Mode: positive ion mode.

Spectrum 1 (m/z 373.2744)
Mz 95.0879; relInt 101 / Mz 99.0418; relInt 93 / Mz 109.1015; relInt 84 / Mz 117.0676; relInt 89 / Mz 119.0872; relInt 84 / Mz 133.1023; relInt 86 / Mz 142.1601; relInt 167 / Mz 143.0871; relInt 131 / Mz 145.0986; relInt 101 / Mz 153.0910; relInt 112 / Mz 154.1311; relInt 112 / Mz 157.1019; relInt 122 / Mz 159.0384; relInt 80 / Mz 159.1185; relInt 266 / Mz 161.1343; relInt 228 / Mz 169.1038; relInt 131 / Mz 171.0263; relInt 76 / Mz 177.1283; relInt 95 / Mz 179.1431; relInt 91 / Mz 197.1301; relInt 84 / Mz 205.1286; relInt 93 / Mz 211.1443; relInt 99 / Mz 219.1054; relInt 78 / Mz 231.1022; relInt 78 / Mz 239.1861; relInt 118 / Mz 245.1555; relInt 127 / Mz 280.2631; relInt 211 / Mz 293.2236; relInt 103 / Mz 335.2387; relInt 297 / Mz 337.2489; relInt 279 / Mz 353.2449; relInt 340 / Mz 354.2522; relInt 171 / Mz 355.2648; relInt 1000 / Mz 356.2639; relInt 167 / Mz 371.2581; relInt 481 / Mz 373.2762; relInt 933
Ion formula C24H37O3+; adduct and structure open. tR 4.8 min.

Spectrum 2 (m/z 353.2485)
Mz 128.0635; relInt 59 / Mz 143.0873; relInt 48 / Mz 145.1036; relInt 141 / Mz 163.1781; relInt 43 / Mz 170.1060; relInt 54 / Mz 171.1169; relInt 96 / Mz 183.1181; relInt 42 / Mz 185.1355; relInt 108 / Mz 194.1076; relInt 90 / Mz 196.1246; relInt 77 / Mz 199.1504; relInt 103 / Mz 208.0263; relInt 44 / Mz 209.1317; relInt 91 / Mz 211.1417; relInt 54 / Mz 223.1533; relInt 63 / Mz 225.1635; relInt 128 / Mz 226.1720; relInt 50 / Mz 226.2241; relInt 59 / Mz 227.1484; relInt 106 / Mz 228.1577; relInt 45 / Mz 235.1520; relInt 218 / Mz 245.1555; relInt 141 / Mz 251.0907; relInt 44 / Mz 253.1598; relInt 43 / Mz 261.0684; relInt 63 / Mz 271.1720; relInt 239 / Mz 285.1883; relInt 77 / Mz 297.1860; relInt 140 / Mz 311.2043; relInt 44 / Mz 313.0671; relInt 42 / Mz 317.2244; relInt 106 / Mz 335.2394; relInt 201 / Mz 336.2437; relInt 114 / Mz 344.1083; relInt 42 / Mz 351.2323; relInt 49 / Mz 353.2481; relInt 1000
Tentative composition C24H33O2+. Possibly formed in the source. tR 4.8 min.

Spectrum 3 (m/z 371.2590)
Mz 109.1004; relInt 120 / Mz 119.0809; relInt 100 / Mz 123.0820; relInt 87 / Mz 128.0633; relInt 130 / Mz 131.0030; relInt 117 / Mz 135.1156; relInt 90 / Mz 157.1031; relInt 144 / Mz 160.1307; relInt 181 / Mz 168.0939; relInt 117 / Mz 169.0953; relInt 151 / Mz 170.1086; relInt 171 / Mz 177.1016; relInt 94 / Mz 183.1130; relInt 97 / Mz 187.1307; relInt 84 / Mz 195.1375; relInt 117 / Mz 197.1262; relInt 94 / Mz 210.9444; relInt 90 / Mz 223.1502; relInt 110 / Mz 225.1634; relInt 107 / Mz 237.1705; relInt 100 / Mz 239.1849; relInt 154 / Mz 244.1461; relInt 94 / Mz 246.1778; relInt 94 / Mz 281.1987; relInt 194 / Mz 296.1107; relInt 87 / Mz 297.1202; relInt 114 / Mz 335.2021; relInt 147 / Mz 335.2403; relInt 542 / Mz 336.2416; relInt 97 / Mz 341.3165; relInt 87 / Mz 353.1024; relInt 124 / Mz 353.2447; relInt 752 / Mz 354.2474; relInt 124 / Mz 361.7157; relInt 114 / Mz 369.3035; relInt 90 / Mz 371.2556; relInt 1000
Fragments with one fitting formula: 119.0809 C4H11N2O2+. tR 4.8 min.

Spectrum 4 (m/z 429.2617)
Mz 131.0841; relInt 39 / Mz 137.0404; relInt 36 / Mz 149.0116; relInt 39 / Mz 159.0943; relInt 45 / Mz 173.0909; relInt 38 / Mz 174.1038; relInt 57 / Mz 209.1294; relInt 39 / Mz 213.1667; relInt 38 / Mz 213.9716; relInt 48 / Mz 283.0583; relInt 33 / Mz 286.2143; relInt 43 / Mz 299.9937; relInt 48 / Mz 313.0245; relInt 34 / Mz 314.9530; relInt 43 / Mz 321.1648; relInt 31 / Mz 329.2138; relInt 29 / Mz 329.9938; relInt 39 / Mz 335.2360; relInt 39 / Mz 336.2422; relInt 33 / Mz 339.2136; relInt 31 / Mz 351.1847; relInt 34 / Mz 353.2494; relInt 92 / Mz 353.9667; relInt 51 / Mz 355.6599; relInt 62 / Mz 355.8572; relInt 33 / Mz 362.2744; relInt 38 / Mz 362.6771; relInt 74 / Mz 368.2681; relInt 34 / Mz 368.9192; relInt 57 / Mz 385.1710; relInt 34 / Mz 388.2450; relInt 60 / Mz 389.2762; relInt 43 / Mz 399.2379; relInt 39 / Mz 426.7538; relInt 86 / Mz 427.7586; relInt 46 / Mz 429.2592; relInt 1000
Ion formula C24H38NaO5+; adduct and structure open. This ion alone may not settle the call. tR 4.8 min.

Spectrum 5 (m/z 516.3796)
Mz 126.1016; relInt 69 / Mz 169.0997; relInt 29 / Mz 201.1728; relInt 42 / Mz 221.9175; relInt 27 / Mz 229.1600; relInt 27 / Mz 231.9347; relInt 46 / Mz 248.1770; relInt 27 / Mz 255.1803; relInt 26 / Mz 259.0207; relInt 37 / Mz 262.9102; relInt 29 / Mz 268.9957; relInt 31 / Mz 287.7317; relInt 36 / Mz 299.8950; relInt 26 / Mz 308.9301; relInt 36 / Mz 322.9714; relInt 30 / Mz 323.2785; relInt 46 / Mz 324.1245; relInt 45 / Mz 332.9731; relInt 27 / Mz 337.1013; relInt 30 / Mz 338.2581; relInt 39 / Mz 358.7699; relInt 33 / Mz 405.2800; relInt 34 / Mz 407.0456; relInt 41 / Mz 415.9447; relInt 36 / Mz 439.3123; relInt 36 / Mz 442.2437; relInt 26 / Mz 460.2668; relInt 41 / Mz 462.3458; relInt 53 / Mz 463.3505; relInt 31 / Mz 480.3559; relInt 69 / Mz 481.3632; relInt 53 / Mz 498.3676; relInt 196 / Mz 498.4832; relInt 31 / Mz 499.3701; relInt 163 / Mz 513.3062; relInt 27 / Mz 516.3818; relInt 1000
Ion formula C30H50N3O4+; adduct and structure open. This scan alone may not settle the call. tR 4.1 min.

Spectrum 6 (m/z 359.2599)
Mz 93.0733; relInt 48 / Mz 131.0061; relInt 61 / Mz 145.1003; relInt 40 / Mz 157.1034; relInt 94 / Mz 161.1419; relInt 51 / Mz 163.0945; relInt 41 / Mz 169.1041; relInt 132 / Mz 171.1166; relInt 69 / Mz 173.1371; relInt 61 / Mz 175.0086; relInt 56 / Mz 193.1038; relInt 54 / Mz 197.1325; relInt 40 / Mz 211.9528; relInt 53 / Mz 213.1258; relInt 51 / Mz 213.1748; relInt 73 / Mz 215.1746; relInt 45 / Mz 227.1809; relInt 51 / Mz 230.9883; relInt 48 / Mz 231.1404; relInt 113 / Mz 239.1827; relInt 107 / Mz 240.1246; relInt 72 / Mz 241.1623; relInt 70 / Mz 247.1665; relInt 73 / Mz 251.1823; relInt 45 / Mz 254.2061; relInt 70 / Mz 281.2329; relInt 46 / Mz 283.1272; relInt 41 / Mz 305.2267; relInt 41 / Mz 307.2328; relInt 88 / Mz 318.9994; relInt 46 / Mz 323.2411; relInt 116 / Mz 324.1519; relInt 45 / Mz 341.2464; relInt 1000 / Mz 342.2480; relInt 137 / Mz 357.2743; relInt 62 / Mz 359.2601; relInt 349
Tentative composition C23H35O3+. Likely class: Steroids and steroid derivatives. (p = 0.79). tR 4.7 min.
Peak assignments: 359.2601 C23H35O3+ (precursor); 341.2464 C23H33O2+ (loss of H2O); 305.2267 C23H29+ (loss of 3 H2O); 171.1166 C13H15+
Chance of each structure for C23H38O5 [M+H-2H2O]+: Norcholic acid, CC(CC(=O)O)C1CCC2C3C(O)CC4CC(O)CCC4(C)C3CC(O)C12C 0.10; not listed 0.90

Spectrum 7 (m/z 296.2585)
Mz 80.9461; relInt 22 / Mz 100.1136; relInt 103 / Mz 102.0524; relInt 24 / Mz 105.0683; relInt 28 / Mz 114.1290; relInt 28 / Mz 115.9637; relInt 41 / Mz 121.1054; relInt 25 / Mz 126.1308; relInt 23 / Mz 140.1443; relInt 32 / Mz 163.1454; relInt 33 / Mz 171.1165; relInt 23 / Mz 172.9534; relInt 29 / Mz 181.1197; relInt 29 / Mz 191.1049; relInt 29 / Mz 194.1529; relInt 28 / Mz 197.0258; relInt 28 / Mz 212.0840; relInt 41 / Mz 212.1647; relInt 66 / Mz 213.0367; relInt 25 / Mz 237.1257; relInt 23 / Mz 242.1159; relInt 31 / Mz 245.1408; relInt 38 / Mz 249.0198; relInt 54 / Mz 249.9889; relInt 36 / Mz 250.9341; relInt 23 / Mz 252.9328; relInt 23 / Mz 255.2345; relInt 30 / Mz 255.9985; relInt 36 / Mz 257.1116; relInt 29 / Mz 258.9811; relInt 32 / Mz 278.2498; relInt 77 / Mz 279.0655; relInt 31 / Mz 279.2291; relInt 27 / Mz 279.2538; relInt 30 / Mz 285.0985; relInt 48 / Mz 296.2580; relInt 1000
Tentative composition C18H34NO2+. tR 4.6 min.

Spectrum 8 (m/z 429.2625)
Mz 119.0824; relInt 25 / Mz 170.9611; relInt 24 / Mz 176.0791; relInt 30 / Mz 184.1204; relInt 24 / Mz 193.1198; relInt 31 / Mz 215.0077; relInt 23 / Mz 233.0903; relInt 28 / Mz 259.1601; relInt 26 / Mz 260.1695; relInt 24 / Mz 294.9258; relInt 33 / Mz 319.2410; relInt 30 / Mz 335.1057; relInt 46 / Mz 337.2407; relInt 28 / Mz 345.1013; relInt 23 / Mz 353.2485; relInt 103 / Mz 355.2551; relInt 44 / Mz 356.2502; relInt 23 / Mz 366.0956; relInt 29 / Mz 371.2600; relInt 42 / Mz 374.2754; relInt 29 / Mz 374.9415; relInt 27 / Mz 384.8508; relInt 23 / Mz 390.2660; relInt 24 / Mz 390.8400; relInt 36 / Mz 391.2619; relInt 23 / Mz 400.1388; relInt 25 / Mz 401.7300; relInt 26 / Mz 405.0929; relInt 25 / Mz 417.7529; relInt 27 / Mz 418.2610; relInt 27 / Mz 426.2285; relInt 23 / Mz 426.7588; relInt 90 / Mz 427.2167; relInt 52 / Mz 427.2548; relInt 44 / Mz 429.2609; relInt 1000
Ion formula C24H38NaO5+; adduct and structure open. This ion alone may not settle the call. tR 4.8 min.

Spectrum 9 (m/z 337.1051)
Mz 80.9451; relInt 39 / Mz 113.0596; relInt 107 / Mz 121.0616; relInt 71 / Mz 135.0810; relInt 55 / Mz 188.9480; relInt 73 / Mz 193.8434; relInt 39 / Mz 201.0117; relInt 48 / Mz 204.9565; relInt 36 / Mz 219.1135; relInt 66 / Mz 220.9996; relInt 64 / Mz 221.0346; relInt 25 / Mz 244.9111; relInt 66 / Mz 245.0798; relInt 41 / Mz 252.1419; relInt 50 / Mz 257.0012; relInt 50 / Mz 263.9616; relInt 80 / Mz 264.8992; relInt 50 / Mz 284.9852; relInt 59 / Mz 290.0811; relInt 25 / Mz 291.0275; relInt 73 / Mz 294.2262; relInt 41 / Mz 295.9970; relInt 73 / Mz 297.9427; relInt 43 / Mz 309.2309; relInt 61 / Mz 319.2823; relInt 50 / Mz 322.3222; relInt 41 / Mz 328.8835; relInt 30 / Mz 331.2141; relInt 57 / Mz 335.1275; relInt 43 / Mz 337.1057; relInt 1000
Tentative composition C18H18NaO5+. tR 4.6 min.

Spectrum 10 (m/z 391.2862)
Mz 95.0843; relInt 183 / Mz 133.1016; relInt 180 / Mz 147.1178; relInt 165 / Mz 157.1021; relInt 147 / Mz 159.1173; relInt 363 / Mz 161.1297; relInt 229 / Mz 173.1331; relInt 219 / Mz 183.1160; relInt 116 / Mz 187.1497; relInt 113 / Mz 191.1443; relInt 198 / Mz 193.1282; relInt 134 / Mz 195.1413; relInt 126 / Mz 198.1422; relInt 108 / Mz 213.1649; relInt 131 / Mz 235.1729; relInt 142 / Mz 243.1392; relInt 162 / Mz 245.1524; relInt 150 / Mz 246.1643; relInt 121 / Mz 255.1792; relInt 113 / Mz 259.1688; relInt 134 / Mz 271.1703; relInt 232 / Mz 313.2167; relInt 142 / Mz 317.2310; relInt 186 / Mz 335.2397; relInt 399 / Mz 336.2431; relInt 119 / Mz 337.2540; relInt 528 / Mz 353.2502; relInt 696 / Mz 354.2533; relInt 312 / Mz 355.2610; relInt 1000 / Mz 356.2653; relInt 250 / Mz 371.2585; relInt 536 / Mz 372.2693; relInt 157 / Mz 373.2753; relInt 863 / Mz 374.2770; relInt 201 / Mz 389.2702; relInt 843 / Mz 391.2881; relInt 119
Ion formula C24H39O4+; adduct and structure open. This scan alone may not settle the call. tR 4.7 min.

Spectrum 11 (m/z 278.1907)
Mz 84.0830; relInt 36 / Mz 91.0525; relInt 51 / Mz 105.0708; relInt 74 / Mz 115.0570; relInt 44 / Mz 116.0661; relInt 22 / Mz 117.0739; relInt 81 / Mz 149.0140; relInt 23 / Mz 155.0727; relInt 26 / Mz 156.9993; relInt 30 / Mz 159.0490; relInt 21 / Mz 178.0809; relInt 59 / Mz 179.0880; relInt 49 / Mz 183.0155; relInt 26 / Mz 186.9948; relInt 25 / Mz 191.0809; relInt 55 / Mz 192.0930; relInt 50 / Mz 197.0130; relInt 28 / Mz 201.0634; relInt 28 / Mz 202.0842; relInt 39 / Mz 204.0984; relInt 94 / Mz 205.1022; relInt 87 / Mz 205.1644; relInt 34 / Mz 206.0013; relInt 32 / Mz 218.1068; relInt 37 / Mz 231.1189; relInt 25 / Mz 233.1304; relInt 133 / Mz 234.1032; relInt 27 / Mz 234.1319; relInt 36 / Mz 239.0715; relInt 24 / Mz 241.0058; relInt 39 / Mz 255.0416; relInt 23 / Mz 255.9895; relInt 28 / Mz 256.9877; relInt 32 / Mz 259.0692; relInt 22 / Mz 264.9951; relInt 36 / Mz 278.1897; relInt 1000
Ion formula C20H24N+; adduct and structure open. tR 4.3 min.

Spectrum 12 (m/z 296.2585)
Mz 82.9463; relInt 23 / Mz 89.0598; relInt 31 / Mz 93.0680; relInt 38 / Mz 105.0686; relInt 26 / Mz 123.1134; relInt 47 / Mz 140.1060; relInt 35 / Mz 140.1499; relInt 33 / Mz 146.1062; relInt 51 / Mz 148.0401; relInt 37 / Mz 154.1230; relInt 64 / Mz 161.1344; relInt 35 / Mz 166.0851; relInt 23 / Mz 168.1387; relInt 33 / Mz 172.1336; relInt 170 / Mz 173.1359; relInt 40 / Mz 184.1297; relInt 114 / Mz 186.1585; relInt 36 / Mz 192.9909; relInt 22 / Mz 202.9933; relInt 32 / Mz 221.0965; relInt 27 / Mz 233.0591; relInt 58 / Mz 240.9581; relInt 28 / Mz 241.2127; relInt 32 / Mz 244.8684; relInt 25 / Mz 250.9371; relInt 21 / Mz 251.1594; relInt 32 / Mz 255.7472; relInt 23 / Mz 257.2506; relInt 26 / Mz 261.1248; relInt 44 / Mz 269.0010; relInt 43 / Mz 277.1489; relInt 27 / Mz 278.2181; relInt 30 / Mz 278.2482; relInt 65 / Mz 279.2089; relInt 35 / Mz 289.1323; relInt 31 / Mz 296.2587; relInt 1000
Ion formula C18H34NO2+; adduct and structure open. tR 4.7 min.

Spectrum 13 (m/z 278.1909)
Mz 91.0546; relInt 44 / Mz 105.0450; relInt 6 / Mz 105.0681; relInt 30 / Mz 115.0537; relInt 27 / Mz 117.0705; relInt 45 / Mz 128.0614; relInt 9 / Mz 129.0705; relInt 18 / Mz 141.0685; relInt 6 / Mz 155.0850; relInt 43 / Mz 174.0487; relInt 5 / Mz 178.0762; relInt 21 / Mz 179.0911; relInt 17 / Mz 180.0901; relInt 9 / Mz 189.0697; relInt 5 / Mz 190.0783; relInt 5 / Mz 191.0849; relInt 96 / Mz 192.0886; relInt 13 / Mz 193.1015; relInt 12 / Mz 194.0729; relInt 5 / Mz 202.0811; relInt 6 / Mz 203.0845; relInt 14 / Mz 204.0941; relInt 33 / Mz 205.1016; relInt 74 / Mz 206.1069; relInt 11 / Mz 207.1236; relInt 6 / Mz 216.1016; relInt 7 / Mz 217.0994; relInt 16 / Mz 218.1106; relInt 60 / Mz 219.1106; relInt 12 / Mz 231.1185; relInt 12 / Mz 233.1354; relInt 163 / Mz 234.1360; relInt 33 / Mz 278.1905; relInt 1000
Ion formula C20H24N+; adduct and structure open. This scan alone may not settle the call. (p = 0.98). tR 4.3 min.
Peak assignments: 278.1905 C20H24N+ (precursor); 205.1016 C16H13+ (loss of C4H11N); 204.0941 C16H12+•; 193.1015 C15H13+ (loss of C5H11N); 191.0849 C15H11+ (loss of C5H13N); 155.0850 C12H11+; 129.0705 C10H9+; 117.0705 C9H9+; 115.0537 C9H7+; 91.0546 C7H7+

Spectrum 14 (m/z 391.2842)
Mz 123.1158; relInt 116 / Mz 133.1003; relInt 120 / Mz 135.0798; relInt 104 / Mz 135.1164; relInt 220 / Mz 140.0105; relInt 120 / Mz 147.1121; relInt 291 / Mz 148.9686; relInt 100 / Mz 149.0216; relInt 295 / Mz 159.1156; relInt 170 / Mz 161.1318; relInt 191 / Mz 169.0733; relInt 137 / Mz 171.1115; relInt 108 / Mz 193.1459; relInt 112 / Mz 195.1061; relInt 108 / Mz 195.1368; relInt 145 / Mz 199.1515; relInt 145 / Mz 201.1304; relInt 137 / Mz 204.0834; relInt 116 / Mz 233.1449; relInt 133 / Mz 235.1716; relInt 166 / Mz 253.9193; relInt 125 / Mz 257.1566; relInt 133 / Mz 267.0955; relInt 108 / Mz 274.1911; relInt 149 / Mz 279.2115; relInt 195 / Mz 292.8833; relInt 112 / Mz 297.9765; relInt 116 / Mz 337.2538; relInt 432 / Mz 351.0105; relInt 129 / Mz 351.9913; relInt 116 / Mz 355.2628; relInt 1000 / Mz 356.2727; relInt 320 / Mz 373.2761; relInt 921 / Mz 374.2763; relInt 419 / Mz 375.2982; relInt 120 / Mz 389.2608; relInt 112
Ion formula C24H39O4+; adduct and structure open. tR 4.7 min.

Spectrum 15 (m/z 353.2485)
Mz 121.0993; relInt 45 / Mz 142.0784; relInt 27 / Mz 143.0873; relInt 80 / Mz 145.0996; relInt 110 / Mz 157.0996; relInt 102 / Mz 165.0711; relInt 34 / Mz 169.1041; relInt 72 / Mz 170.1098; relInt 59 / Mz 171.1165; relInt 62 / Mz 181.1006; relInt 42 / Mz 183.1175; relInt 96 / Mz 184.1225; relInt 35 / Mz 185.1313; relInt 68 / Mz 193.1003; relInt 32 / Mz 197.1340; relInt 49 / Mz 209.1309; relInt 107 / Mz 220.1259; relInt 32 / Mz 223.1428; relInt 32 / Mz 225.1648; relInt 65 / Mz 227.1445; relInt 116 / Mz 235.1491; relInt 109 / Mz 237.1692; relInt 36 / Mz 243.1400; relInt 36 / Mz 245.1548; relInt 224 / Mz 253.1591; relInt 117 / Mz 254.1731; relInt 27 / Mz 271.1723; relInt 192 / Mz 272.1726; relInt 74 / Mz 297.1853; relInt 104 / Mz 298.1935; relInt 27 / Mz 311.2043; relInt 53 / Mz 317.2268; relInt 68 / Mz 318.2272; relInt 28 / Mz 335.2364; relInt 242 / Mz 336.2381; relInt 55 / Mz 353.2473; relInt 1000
Ion formula C24H33O2+; adduct and structure open. tR 4.8 min.

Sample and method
Organism: Mus musculus
MS platform: maXis
Material: small intestine
Treatment: Streptococcus with saline
Project: CalTech murine model autism study
